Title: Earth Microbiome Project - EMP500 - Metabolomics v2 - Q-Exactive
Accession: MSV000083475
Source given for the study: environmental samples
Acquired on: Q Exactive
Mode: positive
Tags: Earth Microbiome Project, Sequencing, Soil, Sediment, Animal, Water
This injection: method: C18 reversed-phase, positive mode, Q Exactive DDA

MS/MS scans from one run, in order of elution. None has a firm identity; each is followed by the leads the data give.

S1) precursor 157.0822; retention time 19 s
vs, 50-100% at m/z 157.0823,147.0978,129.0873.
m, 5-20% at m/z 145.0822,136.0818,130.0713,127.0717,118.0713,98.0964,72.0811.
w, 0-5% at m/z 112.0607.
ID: Precursor loses CO to 129.0873, CH2O to 127.0717.

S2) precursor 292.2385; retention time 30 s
vs, 50-100% at m/z 292.2383 [C17H30N3O+ precursor],120.0808 [C8H10N+].
m, 5-20% at m/z 233.1648 [C14H21N2O+ loss of C3H9N],129.1022 [C6H13N2O+],86.0966 [C5H12N+],84.0810 [C5H10N+].
w, 0-5% at m/z 134.0965,72.0811,70.0655 [C4H8N+].
ID: Likely formula C17H30N3O ([M]+, ion C17H30N3O+). (p = 0.77).
Structure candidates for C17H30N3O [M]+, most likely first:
- 14% C[N+](C)(C)CCCCCNC(=O)C(N)Cc1ccccc1 (in silico)
- 86% not listed

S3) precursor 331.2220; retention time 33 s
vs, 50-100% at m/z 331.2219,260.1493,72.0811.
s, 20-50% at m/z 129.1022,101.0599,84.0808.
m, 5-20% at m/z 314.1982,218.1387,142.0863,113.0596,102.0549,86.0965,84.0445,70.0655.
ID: Candidate ion formulas, none certain: C16H31N2O5+ 0.74. The first would be C16H30N2O5 as [M+H]+. Assuming C16H31N2O5+: fragments: 260.1493 C12H22NO5+, 218.1387 C10H20NO4+, 142.0863 C7H12NO2+, 129.1022 C6H13N2O+, 113.0596 C6H9O2+, 102.0549 C4H8NO2+, 101.0599 C5H9O2+, 86.0965 C5H12N+, 84.0808 C5H10N+, 84.0445 C4H6NO+, 72.0811 C4H10N+, 70.0655 C4H8N+.

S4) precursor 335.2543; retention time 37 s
vs, 50-100% at m/z 335.2536 [C16H35N2O5+ precursor],84.0809 [C5H10N+],72.0811 [C4H10N+].
s, 20-50% at m/z 318.2272 [C16H32NO5+ loss of NH3],144.1019 [C7H14NO2+],59.0497 [C3H7O+].
m, 5-20% at m/z 264.1805 [C12H26NO5+ loss of C4H9N],251.1759 [C14H23N2O2+ loss of C2H12O3],156.1387 [C9H18NO+],129.1017 [C6H13N2O+],120.0807 [C8H10N+],110.0709,86.0962 [C5H12N+],70.0655 [C4H8N+].
ID: Tentative composition C16H35N2O5+. (p = 0.83)

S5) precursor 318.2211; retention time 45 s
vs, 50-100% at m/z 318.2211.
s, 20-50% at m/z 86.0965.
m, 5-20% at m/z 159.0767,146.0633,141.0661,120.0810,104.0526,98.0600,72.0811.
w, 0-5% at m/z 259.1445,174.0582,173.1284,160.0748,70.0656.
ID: Fragments with one fitting formula: 173.1284 C8H17N2O2+, 120.0810 C8H10N+, 98.0600 C5H8NO+, 86.0965 C5H12N+, 72.0811 C4H10N+, 70.0656 C4H8N+. Possible markers: 86.0965 (leucine or isoleucine immonium).

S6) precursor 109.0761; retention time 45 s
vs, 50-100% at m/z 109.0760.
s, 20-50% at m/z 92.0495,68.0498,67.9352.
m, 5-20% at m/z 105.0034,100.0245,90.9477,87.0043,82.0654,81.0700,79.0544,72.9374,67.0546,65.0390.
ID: The ion is C6H9N2+.

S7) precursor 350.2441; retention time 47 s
vs, 50-100% at m/z 350.2438 [C19H32N3O3+ precursor].
s, 20-50% at m/z 178.0863 [C10H12NO2+],136.0759 [C8H10NO+],86.0965 [C5H12N+].
m, 5-20% at m/z 338.3287,250.2579,216.1659,178.1001,151.1117 [C10H15O+],84.0808 [C5H10N+],70.0654 [C4H8N+].
ID: Tentative composition C19H32N3O3+. (p = 0.55)

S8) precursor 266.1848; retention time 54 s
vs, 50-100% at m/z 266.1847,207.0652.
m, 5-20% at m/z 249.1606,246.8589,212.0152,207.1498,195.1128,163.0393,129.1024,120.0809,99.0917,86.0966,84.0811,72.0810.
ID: Tentative composition C12H25N3NaO2+. Another ion of the same compound would help confirm this.

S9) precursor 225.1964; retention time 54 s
vs, 50-100% at m/z 225.1962 [C13H25N2O+ precursor].
s, 20-50% at m/z 152.0706,148.1119 [C10H14N+ loss of C3H11NO],136.1122 [C9H14N+ loss of C4H11NO].
m, 5-20% at m/z 166.1228 [C10H16NO+ loss of C3H9N],84.0808 [C5H10N+].
w, 0-5% at m/z 162.0540,140.0700,92.9377,86.0961 [C5H12N+],72.0810 [C4H10N+],52.0122,50.0765.
ID: Tentative composition C13H25N2O+. (p = 0.64).
Structure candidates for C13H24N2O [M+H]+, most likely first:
- 11% CCC12CN3CC(C)(CN(C1)C3(C)C)C2O
- 89% not listed

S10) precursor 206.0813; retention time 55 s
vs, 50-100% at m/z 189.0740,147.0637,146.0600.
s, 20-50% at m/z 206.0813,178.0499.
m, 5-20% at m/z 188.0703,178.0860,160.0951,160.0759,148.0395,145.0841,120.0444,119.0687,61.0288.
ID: The ion is C11H12NO3+.

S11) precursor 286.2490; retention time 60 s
vs, 50-100% at m/z 286.2491 [C15H32N3O2+ precursor].
s, 20-50% at m/z 142.1228 [C8H16NO+],128.1068 [C7H14NO+],86.0967 [C5H12N+].
m, 5-20% at m/z 223.1492,213.1963 [C12H25N2O+ loss of C3H7NO],173.0921,125.9112,116.0706 [C5H10NO2+],90.8651,84.0809 [C5H10N+],72.0810 [C4H10N+],70.0655 [C4H8N+].
ID: Tentative composition C15H32N3O2+. (p = 0.54)

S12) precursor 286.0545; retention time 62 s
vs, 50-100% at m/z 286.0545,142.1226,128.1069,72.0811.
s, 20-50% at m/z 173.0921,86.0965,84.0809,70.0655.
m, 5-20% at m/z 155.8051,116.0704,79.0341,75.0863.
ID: Tentative composition C10H9N5NaO4+. Another ion of the same compound would help confirm this.

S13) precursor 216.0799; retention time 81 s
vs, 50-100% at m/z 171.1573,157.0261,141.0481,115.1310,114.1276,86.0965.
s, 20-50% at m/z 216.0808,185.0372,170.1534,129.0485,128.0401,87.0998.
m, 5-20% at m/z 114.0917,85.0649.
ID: The ion is C8H14N3O2S+. A better scan would help confirm this.

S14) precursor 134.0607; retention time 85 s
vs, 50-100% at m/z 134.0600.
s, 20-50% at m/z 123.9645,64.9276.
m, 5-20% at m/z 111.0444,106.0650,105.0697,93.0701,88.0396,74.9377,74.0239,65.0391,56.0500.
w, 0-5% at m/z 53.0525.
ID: Precursor loses CO to 106.0650. Fragments with one fitting formula: 106.0650 C7H8N+, 56.0500 C3H6N+.

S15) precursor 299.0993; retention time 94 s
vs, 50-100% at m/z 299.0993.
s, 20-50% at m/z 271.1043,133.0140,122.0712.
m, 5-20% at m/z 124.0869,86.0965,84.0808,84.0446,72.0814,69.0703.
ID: Precursor loses CO to 271.1043. Fragments with one fitting formula: 124.0869 C6H10N3+, 122.0712 C6H8N3+, 86.0965 C5H12N+, 84.0808 C5H10N+, 84.0446 C4H6NO+, 69.0703 C5H9+. Possible markers: 86.0965 (leucine or isoleucine immonium), 84.0808 (lysine or pipecolate immonium), 84.0446 (glutamate or glutamine fragment). Candidate ion formulas, none certain: C12H19N4OS2+ 0.21; C11H15N4O6+ 0.16.

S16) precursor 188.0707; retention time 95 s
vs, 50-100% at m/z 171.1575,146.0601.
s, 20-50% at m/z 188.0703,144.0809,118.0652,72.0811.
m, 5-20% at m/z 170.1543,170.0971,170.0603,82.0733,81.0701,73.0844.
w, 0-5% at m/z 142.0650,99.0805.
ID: The ion is C11H10NO2+.

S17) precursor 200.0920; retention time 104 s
vs, 50-100% at m/z 94.0652 [C6H8N+].
s, 20-50% at m/z 200.0915 [C9H14NO4+ precursor],154.0867 [C8H12NO2+ loss of CH2O2].
m, 5-20% at m/z 191.1133,183.0907,176.9802,141.1037,140.0706 [C7H10NO2+ loss of C2H4O2],136.0756 [C8H10NO+ loss of CH2O2 + H2O],127.0328,124.9570,86.0965 [C5H12N+],72.0811 [C4H10N+].
w, 0-5% at m/z 55.8915.
ID: Likely formula C9H13NO4 ([M+H]+, ion C9H14NO4+). (p = 0.89)

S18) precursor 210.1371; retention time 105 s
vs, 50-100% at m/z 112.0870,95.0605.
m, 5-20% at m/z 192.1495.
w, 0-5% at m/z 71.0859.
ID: No annotation.

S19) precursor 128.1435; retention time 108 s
vs, 50-100% at m/z 128.1434 [C8H18N+ precursor].
m, 5-20% at m/z 84.0810 [C5H10N+ loss of C3H8],82.0654,69.0702 [C5H9+ loss of C3H9N],60.0812 [C3H10N+ loss of C5H8].
w, 0-5% at m/z 118.0351,105.0033,100.0243,86.0965 [C5H12N+ loss of C3H6],72.0812 [C4H10N+ loss of C4H8],58.0656 [C3H8N+ loss of C5H10],55.0546 [C4H7+ loss of C4H11N].
ID: Likely formula C8H17N ([M+H]+, ion C8H18N+). (p = 0.71)

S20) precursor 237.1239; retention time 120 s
vs, 50-100% at m/z 195.1131 [C10H15N2O2+ loss of C2H2O],178.0865 [C10H12NO2+ loss of C2H5NO],136.0758 [C8H10NO+].
s, 20-50% at m/z 219.1132 [C12H15N2O2+ loss of H2O].
m, 5-20% at m/z 237.1241 [C12H17N2O3+ precursor],160.0763 [C10H10NO+ loss of C2H7NO2],72.0811 [C4H10N+].
w, 0-5% at m/z 135.1182,129.1027,86.0966 [C5H12N+],84.0811 [C5H10N+].
ID: Likely formula C12H16N2O3 ([M+H]+, ion C12H17N2O3+). (p = 0.75)

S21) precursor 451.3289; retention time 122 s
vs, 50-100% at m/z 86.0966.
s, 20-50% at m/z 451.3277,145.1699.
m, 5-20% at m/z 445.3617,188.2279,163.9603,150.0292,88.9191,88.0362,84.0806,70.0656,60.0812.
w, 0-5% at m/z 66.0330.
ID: Fragments with one fitting formula: 145.1699 C8H21N2+, 86.0966 C5H12N+, 84.0806 C5H10N+, 70.0656 C4H8N+, 60.0812 C3H10N+. Possible markers: 86.0966 (leucine or isoleucine immonium).

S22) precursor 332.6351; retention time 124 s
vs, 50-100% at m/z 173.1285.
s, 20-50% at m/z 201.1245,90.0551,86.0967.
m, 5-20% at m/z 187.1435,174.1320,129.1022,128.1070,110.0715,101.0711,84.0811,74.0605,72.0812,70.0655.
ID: Fragments with one fitting formula: 129.1022 C6H13N2O+, 128.1070 C7H14NO+, 110.0715 C5H8N3+, 101.0711 C4H9N2O+, 90.0551 C3H8NO2+, 86.0967 C5H12N+, 84.0811 C5H10N+, 74.0605 C3H8NO+, 72.0812 C4H10N+, 70.0655 C4H8N+. Possible markers: 86.0967 (leucine or isoleucine immonium).

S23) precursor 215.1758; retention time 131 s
vs, 50-100% at m/z 159.1494 [C8H19N2O+ loss of C3H4O],145.1337 [C7H17N2O+ loss of C4H6O],142.1228 [C8H16NO+ loss of C3H7NO],128.1071 [C7H14NO+ loss of C4H9NO],86.0966 [C5H12N+].
s, 20-50% at m/z 215.1740 [C11H23N2O2+ precursor],72.0811 [C4H10N+].
m, 5-20% at m/z 187.1442 [C9H19N2O2+ loss of C2H4],176.9383,156.1384 [C9H18NO+ loss of C2H5NO],141.0484,114.1278 [C7H16N+],86.0602 [C4H8NO+],70.0655 [C4H8N+].
ID: Likely N-[5-(propanoylamino)pentyl]propanamide, CCC(=O)NCCCCCNC(=O)CC (C11H22N2O2, [M+H]+). (p = 0.71).
Structure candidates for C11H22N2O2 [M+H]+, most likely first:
- 71% N-[5-(propanoylamino)pentyl]propanamide, CCC(=O)NCCCCCNC(=O)CC
- 29% not listed

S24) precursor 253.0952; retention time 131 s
vs, 50-100% at m/z 253.0947 [C10H18KN2O3+ precursor].
m, 5-20% at m/z 137.0454,129.1023 [C6H13N2O+],120.0803 [C8H10N+],110.0712,86.0964 [C5H12N+],84.0811 [C5H10N+],72.0811 [C4H10N+],70.9669,70.0656 [C4H8N+].
ID: Tentative composition C10H18KN2O3+. Another ion of the same compound would help confirm this. (p = 0.68)

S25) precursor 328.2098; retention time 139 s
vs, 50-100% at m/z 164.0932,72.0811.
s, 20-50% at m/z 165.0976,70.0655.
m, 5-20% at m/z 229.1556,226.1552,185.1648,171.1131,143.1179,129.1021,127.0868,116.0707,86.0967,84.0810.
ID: Fragments with one fitting formula: 164.0932 C7H10N5+, 143.1179 C7H15N2O+, 129.1021 C6H13N2O+, 127.0868 C6H11N2O+, 116.0707 C5H10NO2+, 86.0967 C5H12N+, 84.0810 C5H10N+, 72.0811 C4H10N+, 70.0655 C4H8N+. Possible markers: 86.0967 (leucine or isoleucine immonium), 70.0655 (proline immonium).

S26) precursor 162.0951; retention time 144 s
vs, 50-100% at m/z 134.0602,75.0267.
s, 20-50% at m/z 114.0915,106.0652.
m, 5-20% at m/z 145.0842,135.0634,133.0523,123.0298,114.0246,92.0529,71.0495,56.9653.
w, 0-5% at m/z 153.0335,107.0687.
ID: Precursor loses CH4S to 114.0915. Fragments with one fitting formula: 114.0915 C6H12NO+, 71.0495 C4H7O+.

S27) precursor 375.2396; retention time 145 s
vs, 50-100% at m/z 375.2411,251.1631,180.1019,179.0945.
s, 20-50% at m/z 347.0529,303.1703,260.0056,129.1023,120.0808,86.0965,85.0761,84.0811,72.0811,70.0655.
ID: Fragments with one fitting formula: 129.1023 C6H13N2O+, 120.0808 C8H10N+, 86.0965 C5H12N+, 85.0761 C4H9N2+, 84.0811 C5H10N+, 72.0811 C4H10N+, 70.0655 C4H8N+. Possible markers: 120.0808 (phenylalanine immonium), 86.0965 (leucine or isoleucine immonium), 84.0811 (lysine or pipecolate immonium). Candidate ion formulas, none certain: C20H31N4O3+ 0.16.

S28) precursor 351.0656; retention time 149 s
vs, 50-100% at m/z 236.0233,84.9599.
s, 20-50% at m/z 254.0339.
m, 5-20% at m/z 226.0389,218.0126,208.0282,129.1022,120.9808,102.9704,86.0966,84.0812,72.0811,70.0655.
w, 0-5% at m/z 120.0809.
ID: Fragments with one fitting formula: 129.1022 C6H13N2O+, 86.0966 C5H12N+, 84.0812 C5H10N+, 72.0811 C4H10N+, 70.0655 C4H8N+.

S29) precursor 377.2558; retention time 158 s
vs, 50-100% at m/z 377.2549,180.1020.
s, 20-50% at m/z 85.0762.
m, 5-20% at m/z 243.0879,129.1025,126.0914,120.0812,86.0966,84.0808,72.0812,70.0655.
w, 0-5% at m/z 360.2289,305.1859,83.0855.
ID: Candidate ion formulas, none certain: C20H33N4O3+ 0.64. Assuming C20H33N4O3+: assigned ions: 360.2289 C20H30N3O3+, 305.1859 C17H25N2O3+, 180.1020 C10H14NO2+, 129.1025 C6H13N2O+, 126.0914 C7H12NO+, 120.0812 C8H10N+, 86.0966 C5H12N+, 85.0762 C4H9N2+, 84.0808 C5H10N+, 72.0812 C4H10N+, 70.0655 C4H8N+.
